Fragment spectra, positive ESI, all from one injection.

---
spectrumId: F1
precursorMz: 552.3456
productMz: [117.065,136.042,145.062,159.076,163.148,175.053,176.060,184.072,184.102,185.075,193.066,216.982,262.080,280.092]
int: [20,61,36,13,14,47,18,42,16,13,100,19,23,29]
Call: Best ion formula, uncertain: C30H51NO6P+. Another ion of the same compound would help confirm this. Estimated probability 0.69. Observed at 9.1 min.
Fragment ions: 163.148: C12H19+; 184.072: C5H15NO4P+; 193.066: C14H9O+; 280.092: C10H19NO6P+

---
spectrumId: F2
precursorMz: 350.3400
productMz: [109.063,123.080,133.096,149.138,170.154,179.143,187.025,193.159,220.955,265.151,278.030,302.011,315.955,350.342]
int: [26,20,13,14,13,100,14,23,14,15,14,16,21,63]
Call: Small ions: 133.096 C5H13N2O2+. Ranked ion formulas (unconfirmed): C23H44NO+, score 0.46. Observed at 9.8 min.

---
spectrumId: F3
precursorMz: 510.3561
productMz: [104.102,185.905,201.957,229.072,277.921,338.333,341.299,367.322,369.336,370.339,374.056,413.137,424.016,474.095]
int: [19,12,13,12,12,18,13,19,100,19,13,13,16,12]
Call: Best ion formula, uncertain: C25H53NO7P+. Observed at 10.1 min.

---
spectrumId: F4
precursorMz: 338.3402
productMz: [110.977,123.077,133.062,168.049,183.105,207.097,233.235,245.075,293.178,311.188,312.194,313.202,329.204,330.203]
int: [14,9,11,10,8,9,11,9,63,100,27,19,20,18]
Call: Unassigned. Observed at 10.6 min.

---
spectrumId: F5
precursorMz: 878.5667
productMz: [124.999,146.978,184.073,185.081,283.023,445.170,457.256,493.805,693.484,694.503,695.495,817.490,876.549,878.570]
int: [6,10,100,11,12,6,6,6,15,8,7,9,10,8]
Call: Best ion formula, uncertain: C52H81NO8P+. Estimated probability 0.77. Observed at 12.8 min.
Fragment ions: 124.999: C2H6O4P+; 184.073: C5H15NO4P+; 185.081: C9H13O4+; 878.570: C52H81NO8P+ precursor

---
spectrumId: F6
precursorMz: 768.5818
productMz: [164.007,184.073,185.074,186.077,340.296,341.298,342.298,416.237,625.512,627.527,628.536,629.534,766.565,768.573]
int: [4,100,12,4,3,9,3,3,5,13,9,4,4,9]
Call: Tentatively the lipid PC O-36:4 (C44H82NO7P, [M+H]+). A better scan would help confirm this. Estimated probability 0.64. Observed at 13.8 min.
Fragment ions: 184.073: C5H15NO4P+

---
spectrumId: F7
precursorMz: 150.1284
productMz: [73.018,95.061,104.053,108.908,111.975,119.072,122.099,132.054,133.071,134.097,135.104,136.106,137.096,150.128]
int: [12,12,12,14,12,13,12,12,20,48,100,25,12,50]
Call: Best ion formula, uncertain: C10H16N+. Observed at 16.2 min.

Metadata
Organism: Mus musculus
MS platform: maXis
Preparation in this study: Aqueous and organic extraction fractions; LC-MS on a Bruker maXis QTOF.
Extract: aqueous
Dataset: Mouse dataset
Accession: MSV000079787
